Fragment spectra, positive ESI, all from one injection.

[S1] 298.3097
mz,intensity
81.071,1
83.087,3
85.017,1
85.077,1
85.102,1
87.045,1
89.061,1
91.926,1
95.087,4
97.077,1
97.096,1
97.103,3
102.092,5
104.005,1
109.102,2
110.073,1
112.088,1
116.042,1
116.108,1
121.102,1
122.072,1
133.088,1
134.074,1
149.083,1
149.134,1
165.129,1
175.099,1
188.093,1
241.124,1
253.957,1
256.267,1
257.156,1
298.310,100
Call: Ion formula probably C19H40NO+. Retention 6.0 min.

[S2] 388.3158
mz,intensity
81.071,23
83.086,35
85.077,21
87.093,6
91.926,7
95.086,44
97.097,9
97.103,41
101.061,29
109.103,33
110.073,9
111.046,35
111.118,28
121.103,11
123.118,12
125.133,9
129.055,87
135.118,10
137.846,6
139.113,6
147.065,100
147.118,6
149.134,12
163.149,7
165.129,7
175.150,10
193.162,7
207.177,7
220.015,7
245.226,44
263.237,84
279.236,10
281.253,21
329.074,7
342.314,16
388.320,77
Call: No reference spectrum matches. No formula scored well. By mass alone: 163.149 C12H19+, 149.134 C11H17+, 147.118 C11H15+, 135.118 C10H15+, 125.133 C9H17+, 95.086 C7H11+, 83.086 C6H11+. Retention 6.1 min.

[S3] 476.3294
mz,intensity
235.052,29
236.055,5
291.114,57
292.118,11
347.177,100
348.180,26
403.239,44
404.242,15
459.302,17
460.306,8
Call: [M+NH4]+ of C28H43O3P; best candidate, uncertain: bis(2,4-ditert-butylphenyl) hydrogen phosphite, CC(C)(C)c1ccc(OP(O)Oc2ccc(C(C)(C)C)cc2C(C)(C)C)c(C(C)(C)C)c1. Confidence 0.59. Retention 6.1 min.
Fragment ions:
- m/z 459.302 C28H44O3P+ (loss of NH3)
- m/z 403.239 C24H36O3P+ (loss of C4H11N)
- m/z 347.177 C20H28O3P+ (loss of C8H19N)
- m/z 291.114 C16H20O3P+ (loss of C12H27N)
- m/z 235.052 C12H12O3P+
Possible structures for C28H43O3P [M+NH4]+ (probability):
- bis(2,4-ditert-butylphenyl) hydrogen phosphite, CC(C)(C)c1ccc(OP(O)Oc2ccc(C(C)(C)C)cc2C(C)(C)C)c(C(C)(C)C)c1, p=0.59
- not listed, p=0.41

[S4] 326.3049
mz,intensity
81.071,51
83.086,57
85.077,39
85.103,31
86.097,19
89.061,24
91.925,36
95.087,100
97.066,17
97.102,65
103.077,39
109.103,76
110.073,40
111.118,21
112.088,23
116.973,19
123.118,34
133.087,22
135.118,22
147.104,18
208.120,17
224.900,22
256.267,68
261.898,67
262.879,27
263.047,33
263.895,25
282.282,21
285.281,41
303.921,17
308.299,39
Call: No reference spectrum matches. No formula scored well. By mass alone: 97.066 C6H9O+, 86.097 C5H12N+. Retention 6.1 min.

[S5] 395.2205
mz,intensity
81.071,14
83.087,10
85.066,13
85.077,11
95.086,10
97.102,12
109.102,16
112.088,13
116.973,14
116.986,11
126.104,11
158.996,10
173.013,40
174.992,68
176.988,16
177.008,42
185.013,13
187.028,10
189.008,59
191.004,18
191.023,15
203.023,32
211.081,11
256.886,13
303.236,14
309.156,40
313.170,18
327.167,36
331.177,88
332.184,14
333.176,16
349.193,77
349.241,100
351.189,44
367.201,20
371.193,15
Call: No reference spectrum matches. No formula scored well. By mass alone: 97.102 C7H13+, 95.086 C7H11+. Retention 6.3 min.

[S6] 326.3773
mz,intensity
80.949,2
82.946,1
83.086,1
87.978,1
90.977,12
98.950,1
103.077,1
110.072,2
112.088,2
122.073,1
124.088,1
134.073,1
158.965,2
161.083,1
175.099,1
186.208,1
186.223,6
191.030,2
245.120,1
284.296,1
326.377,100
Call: Ion formula probably C22H48N+. Retention 7.7 min.

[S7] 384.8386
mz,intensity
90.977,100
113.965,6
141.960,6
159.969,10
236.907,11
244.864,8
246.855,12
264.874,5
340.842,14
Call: Reads as inorganic or metal-containing ion. Confidence 0.65. Retention 7.8 min.

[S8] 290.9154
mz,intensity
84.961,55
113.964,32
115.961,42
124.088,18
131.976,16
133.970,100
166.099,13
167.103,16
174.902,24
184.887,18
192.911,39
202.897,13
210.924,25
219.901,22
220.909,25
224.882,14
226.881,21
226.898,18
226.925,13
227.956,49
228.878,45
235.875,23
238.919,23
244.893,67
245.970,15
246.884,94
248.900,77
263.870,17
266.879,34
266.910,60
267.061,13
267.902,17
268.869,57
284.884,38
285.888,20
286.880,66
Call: Reads as inorganic or metal-containing ion. Confidence 0.80. Retention 7.9 min.

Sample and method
Sample origin: Homo sapiens
Acquired on: Q Exactive
Preparation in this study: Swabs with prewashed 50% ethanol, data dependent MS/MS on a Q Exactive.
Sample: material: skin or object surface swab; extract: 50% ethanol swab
Data set: MS Group 4 Person 4.1 through 4.4
Repository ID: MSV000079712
